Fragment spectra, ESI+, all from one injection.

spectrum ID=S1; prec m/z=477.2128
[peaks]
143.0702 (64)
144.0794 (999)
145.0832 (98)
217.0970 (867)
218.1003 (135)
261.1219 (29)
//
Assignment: Best ion formula, uncertain: C26H29N4O5+. It comes off at 85 s.
Assigned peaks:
  143.0702: C7H11O3+
  144.0794: C10H10N+
  217.0970: C12H13N2O2+

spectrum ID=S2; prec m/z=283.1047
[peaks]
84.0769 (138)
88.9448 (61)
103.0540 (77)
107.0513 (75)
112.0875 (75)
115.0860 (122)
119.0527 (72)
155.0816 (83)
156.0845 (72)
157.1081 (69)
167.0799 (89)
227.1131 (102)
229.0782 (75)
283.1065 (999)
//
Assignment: The ion is C14H16N2NaO3+. Another ion of the same compound would help confirm this. It comes off at 85 s.

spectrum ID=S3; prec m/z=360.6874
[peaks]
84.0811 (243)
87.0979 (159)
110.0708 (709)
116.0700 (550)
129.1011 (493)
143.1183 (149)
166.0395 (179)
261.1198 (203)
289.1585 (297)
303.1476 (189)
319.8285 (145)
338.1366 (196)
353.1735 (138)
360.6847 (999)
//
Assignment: By mass alone: 143.1183 C7H15N2O+, 116.0700 C5H10NO2+, 84.0811 C5H10N+. Commonly read as 84.0811 (lysine or pipecolate immonium), though other structures fit. No formula scored well. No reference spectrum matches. It comes off at 86 s.

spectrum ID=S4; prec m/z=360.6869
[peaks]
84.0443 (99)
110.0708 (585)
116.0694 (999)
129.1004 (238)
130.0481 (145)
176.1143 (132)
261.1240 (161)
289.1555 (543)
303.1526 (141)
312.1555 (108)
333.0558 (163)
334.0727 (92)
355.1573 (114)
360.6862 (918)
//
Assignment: By mass alone: 116.0694 C5H10NO2+, 84.0443 C4H6NO+. No formula scored well. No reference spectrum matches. It comes off at 87 s.

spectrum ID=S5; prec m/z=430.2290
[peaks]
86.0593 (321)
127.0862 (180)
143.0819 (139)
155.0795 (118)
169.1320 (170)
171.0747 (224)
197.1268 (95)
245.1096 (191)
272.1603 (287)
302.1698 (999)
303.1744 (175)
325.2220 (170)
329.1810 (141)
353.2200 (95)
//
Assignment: C18H32N5O7+; most likely C18H31N5O7 as [M+H]+. No structure assigned. A better scan would help confirm this. It comes off at 89 s.
Assigned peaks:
  86.0593: C4H8NO+
  127.0862: C6H11N2O+
  143.0819: C6H11N2O2+
  155.0795: C5H9N5O+•
  197.1268: C10H17N2O2+
  245.1096: C5H17N4O7+
  272.1603: C12H22N3O4+
  302.1698: C13H24N3O5+
  325.2220: C16H29N4O3+
  329.1810: C14H25N4O5+
  353.2200: C17H29N4O4+ (loss of CH3NO3)

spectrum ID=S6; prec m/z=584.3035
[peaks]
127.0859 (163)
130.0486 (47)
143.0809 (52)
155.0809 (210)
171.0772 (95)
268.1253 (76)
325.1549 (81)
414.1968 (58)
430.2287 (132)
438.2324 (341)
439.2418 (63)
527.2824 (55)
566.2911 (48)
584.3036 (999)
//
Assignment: C25H42N7O9+; most likely C25H41N7O9 as [M+H]+. No structure assigned. It comes off at 90 s.
Assigned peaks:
  127.0859: C6H11N2O+
  130.0486: C5H8NO3+
  143.0809: C6H11N2O2+
  155.0809: C7H11N2O2+
  171.0772: C7H11N2O3+
  268.1253: C7H18N5O6+
  414.1968: C17H28N5O7+
  430.2287: C18H32N5O7+
  527.2824: C23H39N6O8+ (loss of C2H3NO)
  566.2911: C25H40N7O8+ (loss of H2O)
  584.3036: C25H42N7O9+ (precursor)

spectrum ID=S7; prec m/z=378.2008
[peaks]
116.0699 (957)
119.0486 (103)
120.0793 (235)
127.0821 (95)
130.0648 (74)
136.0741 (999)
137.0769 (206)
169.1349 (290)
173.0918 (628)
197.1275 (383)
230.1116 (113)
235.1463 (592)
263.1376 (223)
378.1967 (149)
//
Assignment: Tentatively Tyr-Val-Pro, CC(C)C(NC(=O)C(N)Cc1ccc(O)cc1)C(=O)N1CCCC1C(=O)O or a related isomer (C19H27N3O5, [M+H]+). It comes off at 90 s.
Assigned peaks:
  116.0699: C5H10NO2+
  119.0486: C8H7O+
  130.0648: C9H8N+
  136.0741: C8H10NO+
  173.0918: C7H13N2O3+
  197.1275: C10H17N2O2+
  230.1116: C9H16N3O4+
  235.1463: C18H19+
  263.1376: C14H19N2O3+
  378.1967: C19H28N3O5+ (precursor)
Structure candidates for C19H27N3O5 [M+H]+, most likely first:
  Tyr-Val-Pro, CC(C)C(NC(=O)C(N)Cc1ccc(O)cc1)C(=O)N1CCCC1C(=O)O (0.65)
  Val-Tyr-Pro, CC(C)C(N)C(=O)NC(Cc1ccc(O)cc1)C(=O)N1CCCC1C(=O)O (0.06)
  not listed (0.29)

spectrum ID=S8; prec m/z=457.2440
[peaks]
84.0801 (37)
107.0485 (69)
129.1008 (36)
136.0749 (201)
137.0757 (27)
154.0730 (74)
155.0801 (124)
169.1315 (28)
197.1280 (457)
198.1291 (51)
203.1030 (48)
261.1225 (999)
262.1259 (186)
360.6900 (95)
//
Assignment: Tentatively Mabetailiamide, CC(C)C1NC(=O)C2CCCN2C(=O)C(Cc2ccc(O)cc2)NC(=O)C2CCCN2C1=O or a related isomer (C24H32N4O5, [M+H]+). It comes off at 95 s.
Assigned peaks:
  107.0485: C7H7O+
  136.0749: C8H10NO+
  155.0801: C7H11N2O2+
  197.1280: C10H17N2O2+
  203.1030: C8H15N2O4+
  261.1225: C14H17N2O3+
Structure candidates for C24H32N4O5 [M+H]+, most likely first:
  Mabetailiamide, CC(C)C1NC(=O)C2CCCN2C(=O)C(Cc2ccc(O)cc2)NC(=O)C2CCCN2C1=O (0.58)
  not listed (0.42)

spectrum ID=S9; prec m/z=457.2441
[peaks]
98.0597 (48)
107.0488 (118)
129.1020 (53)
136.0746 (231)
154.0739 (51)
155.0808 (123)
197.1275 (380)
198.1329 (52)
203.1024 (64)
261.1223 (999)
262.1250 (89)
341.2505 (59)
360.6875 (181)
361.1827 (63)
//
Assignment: Tentatively Mabetailiamide, CC(C)C1NC(=O)C2CCCN2C(=O)C(Cc2ccc(O)cc2)NC(=O)C2CCCN2C1=O or a related isomer (C24H32N4O5, [M+H]+). It comes off at 96 s.
Assigned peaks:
  98.0597: C5H8NO+
  107.0488: C7H7O+
  129.1020: C6H13N2O+
  136.0746: C8H10NO+
  155.0808: C7H11N2O2+
  197.1275: C10H17N2O2+
  203.1024: C8H15N2O4+
  261.1223: C14H17N2O3+
Structure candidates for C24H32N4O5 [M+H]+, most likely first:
  Mabetailiamide, CC(C)C1NC(=O)C2CCCN2C(=O)C(Cc2ccc(O)cc2)NC(=O)C2CCCN2C1=O (0.53)
  not listed (0.47)

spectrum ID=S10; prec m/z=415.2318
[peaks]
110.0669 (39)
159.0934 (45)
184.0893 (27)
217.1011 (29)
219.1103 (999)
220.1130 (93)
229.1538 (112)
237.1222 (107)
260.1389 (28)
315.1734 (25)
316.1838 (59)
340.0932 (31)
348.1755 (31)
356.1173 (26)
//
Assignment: Best ion formula, uncertain: C20H32N4NaO4+. Another ion of the same compound would help confirm this. It comes off at 96 s.
Assigned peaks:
  219.1103: C10H16N2NaO2+
  229.1538: C11H21N2O3+
  237.1222: C12H17N2O3+

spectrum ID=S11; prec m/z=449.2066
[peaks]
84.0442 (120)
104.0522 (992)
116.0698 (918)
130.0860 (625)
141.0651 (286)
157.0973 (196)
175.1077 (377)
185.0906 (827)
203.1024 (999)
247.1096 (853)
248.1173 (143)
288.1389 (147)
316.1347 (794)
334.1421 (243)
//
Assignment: [M+H]+ of C18H32N4O7S; probably CSCCC(NC(=O)C(NC(=O)C(N)C(C)O)C(C)O)C(=O)N1CCCC1C(=O)O or a near isomer. It comes off at 97 s.
Assigned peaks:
  84.0442: C4H6NO+
  104.0522: C4H10NS+
  116.0698: C5H10NO2+
  130.0860: C6H12NO2+
  141.0651: C6H9N2O2+
  157.0973: C7H13N2O2+
  175.1077: C7H15N2O3+
  185.0906: C8H13N2O3+
  203.1024: C8H15N2O4+
  247.1096: C10H19N2O3S+
  334.1421: C13H24N3O5S+
Structure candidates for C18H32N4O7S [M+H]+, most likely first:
  CSCCC(NC(=O)C(NC(=O)C(N)C(C)O)C(C)O)C(=O)N1CCCC1C(=O)O (0.76)
  not listed (0.24)

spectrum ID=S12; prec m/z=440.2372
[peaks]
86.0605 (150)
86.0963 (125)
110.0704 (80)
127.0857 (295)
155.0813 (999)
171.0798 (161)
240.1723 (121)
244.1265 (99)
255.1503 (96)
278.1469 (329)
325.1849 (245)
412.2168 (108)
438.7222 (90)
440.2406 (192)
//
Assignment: By mass alone: 86.0963 C5H12N+, 86.0605 C4H8NO+. No formula scored well. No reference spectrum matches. It comes off at 98 s.

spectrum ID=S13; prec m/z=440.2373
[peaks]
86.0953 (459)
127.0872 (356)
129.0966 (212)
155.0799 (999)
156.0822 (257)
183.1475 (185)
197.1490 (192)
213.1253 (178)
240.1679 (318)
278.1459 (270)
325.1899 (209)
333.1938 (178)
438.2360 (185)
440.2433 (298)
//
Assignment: By mass alone: 127.0872 C6H11N2O+, 86.0953 C5H12N+. Commonly read as 86.0953 (leucine or isoleucine immonium), though other structures fit. No formula scored well. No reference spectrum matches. It comes off at 100 s.

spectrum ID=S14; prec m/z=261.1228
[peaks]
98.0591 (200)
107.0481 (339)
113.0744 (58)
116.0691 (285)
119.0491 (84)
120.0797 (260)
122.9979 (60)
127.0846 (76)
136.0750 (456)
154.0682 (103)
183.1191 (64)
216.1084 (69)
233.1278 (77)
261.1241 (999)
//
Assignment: Tentatively cyclo(tyrosyl-prolyl), O=C1NC(Cc2ccc(O)cc2)C(=O)N2CCCC12 or a related isomer (C14H16N2O3, [M+H]+). It comes off at 100 s.
Assigned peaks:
  98.0591: C5H8NO+
  107.0481: C7H7O+
  116.0691: C5H10NO2+
  119.0491: C8H7O+
  136.0750: C8H10NO+
  233.1278: C13H17N2O2+ (loss of CO)
  261.1241: C14H17N2O3+ (precursor)
Structure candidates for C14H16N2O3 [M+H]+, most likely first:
  cyclo(tyrosyl-prolyl), O=C1NC(Cc2ccc(O)cc2)C(=O)N2CCCC12 (0.58)
  not listed (0.42)

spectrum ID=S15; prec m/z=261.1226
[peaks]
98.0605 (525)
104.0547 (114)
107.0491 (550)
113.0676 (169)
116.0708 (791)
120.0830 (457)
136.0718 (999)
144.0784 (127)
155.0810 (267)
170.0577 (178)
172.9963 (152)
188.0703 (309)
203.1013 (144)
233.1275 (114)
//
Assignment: Mass differences fit CO to 233.1275, C3H9NO2 to 170.0577. By mass alone: 116.0708 C5H10NO2+, 98.0605 C5H8NO+. No formula scored well. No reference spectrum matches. It comes off at 101 s.

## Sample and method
Study organism: Homo sapiens
Acquired on: maXis
Extract: SPE, 100% methanol elution
Material: culture supernatant
Strain: Coprobacillus sp. D6 (29 1)
Setting: anaerobic
Method: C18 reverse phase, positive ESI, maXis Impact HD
Medium: brain heart infusion broth
Title: HMP cultures full set
MassIVE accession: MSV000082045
